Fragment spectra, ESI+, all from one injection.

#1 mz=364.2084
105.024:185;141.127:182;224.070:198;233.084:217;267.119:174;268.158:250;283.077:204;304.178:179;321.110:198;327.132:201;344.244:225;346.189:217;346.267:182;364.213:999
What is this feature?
Tentative composition C20H30NO5+. This scan alone may not settle the call. Elutes at 3.5 min.

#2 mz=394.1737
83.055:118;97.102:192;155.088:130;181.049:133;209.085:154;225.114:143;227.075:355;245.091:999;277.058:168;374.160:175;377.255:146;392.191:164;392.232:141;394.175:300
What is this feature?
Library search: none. No formula scored well. Fragments with one fitting formula: 97.102 C7H13+. Elutes at 3.5 min.

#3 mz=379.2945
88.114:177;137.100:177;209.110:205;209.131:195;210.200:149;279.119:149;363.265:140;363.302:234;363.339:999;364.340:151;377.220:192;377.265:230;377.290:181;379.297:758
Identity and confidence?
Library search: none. No formula scored well. Fragments with one fitting formula: 88.114 C5H14N+. Elutes at 4.7 min.

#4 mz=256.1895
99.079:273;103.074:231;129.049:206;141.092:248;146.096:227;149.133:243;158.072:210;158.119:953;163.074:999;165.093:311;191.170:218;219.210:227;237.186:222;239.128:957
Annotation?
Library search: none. No formula scored well. Fragments with one fitting formula: 158.119 C8H16NO2+, 149.133 C11H17+. Elutes at 5.1 min.

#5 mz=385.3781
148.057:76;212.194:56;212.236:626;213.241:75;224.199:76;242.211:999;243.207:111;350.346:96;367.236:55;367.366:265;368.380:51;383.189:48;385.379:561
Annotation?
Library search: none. Formula candidates: C23H49N2O2+, score 0.84. Top candidate: [M+H]+ of C23H48N2O2. If C23H49N2O2+: peaks explained: 367.366 C23H47N2O+, 243.207 C13H27N2O2+, 242.211 C14H28NO2+, 212.236 C14H30N+. Precursor loses H2O to 367.366. Elutes at 5.2 min.

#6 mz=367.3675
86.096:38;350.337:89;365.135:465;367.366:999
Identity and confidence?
C23H47N2O+; most likely C23H46N2O as [M+H]+. No structure assigned. Elutes at 6.1 min.

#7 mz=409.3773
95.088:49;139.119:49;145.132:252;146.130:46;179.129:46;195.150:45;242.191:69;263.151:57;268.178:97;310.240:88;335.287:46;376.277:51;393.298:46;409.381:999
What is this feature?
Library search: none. No formula scored well. Fragments with one fitting formula: 146.130 C6H16N3O+. Elutes at 7.1 min.

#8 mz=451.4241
169.166:38;170.155:316 C10H20NO+;171.135:31;171.155:87;187.146:39 C14H19+;187.179:235 C10H23N2O+;188.179:38;201.166:56 C15H21+;336.311:155;353.352:176 C22H45N2O+ (C6H10O lost);354.359:38;449.066:32;449.204:68;451.422:999 C28H55N2O2+ precursor
Identity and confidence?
Tentative composition C28H55N2O2+. (p = 0.58). Elutes at 7.8 min.
Possible structures for C28H54N2O2 [M+H]+ (probability): N-[2-(octylamino)-2-oxoethyl]octadec-9-enamide, CCCCCCCCC=CCCCCCCCC(=O)NCC(=O)NCCCCCCCC: 0.33; not listed: 0.67

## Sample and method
Source: Homo sapiens
Mass spectrometer: maXis
Clinical group: deceased
Treatment: decomposition of donor body outdoors
Method: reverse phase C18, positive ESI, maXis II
Extract: 80% methanol
Material: skin swab
Data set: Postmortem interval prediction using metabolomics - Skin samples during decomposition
